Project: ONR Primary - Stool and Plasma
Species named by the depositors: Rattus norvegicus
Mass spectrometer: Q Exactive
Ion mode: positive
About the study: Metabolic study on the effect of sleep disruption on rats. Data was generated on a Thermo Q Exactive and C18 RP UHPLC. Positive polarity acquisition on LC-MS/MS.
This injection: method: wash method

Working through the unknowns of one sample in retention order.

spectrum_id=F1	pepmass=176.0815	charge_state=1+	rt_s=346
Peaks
90.9779 9,
107.9673 12,
134.0712 21 [C7H8N3+],
135.0550 8 [C7H7N2O+],
136.0992 13,
158.0713 12 [C9H8N3+],
176.0812 100 [precursor]
Interpretation: Best ion formula, uncertain: C9H10N3O+. Confidence 0.73.

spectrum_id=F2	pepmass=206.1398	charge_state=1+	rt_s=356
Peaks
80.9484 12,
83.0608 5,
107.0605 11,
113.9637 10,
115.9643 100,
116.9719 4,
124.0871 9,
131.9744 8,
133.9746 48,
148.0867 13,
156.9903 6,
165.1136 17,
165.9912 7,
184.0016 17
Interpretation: Best ion formula, uncertain: C10H16N5+. A better scan would help confirm this. Some main peaks are unassigned, so the spectrum may be mixed.

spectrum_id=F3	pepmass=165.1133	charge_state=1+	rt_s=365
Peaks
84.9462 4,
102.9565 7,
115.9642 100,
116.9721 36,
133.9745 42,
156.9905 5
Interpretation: Ion formula C8H13N4+; adduct and structure open. Another ion of the same compound would help confirm this. Some main peaks are unassigned, so the spectrum may be mixed.

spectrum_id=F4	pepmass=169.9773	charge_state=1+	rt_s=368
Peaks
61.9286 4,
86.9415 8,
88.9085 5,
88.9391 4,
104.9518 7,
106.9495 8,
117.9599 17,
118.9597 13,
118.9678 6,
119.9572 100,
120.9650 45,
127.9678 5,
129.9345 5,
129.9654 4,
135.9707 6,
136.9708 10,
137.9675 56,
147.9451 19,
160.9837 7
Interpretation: Likely inorganic or metal-containing ion. Confidence 0.80.

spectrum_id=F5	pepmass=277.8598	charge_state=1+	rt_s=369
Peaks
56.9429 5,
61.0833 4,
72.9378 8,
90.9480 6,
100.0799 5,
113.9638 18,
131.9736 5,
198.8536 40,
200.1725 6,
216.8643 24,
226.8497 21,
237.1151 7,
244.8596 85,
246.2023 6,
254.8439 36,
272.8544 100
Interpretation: Likely inorganic or metal-containing ion. Confidence 0.80.

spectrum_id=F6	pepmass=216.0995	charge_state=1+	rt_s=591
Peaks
141.1513 6,
157.0258 100 [C8H6NaO2+],
216.0990 21 [precursor]
Interpretation: Best ion formula, uncertain: C11H15NNaO2+. A better scan would help confirm this. Confidence 0.87.

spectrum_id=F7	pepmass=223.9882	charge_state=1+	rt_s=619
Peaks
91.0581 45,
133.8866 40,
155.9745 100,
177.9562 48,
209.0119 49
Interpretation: Likely inorganic or metal-containing ion. Confidence 0.65.

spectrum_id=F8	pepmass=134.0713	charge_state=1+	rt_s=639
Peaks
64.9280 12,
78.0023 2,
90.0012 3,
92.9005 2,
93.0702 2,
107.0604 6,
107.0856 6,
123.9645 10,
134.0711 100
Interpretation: Ion formula C7H8N3+; adduct and structure open. A better scan would help confirm this.

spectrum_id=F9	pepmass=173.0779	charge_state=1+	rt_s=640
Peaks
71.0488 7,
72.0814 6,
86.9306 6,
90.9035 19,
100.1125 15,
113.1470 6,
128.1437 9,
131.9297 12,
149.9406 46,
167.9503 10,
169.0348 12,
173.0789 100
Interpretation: Not annotated.

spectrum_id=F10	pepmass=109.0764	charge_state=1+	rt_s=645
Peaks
64.9027 1,
67.0549 6 [C5H7+],
68.0500 3 [C4H6N+],
69.0454 2 [C3H5N2+],
81.0454 1 [C4H5N2+],
81.0706 3,
82.0656 3 [C5H8N+],
87.0045 7,
93.0450 2 [C5H5N2+],
93.0571 2 [C6H7N+•],
96.0099 2,
109.0763 100 [precursor]
Interpretation: Ion formula C6H9N2+; adduct and structure open. Confidence 1.00.

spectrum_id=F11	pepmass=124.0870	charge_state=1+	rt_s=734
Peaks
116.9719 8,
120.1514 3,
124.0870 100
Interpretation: Best ion formula, uncertain: C6H10N3+. A better scan would help confirm this.

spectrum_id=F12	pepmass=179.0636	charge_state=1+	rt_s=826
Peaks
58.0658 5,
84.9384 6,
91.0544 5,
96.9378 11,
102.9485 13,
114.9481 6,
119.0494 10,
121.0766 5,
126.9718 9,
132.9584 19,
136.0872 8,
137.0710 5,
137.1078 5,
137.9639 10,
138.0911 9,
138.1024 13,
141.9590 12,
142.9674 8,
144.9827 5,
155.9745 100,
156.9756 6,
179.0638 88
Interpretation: No confident match or formula.

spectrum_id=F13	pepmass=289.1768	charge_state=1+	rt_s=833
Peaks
124.0870 100 [C6H10N3+],
125.0714 4 [C6H9N2O+],
129.8275 4,
166.0974 93 [C8H12N3O+],
189.1133 4 [C10H13N4+],
213.0731 4,
277.0852 4
Interpretation: Likely formula C14H20N6O ([M+H]+, ion C14H21N6O+). Confidence 0.88.

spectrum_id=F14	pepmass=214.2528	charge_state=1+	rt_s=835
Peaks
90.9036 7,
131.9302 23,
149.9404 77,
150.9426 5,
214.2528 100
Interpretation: Best ion formula, uncertain: C14H32N+.

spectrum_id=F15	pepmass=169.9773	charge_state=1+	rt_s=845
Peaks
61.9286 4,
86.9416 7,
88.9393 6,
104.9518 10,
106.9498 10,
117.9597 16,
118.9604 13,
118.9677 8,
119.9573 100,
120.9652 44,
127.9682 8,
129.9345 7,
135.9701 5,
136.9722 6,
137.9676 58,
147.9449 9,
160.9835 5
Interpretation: Likely inorganic or metal-containing ion. Confidence 0.80.

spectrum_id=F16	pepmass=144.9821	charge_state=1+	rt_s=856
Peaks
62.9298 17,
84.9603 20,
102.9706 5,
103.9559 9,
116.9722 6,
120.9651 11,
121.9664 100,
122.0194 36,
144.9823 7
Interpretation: Likely inorganic or metal-containing ion. Confidence 0.80.

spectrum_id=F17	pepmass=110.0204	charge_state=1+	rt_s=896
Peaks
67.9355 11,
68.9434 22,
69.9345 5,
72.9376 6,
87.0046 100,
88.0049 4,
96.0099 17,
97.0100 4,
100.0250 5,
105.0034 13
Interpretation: Likely magnesium adduct ion: MgC2H4N3O+. A better scan would help confirm this. Confidence 0.90.
